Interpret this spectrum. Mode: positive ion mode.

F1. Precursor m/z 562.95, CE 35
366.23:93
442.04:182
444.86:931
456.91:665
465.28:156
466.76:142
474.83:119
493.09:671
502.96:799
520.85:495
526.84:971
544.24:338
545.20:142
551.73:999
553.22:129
Reads as inorganic or metal-containing ion. Retention time: 1328 s.

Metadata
Listed for the study as a whole: food metagenome, blank sample
Instrument: LTQ-FT (Thermo Fisher Scientific)
Sample: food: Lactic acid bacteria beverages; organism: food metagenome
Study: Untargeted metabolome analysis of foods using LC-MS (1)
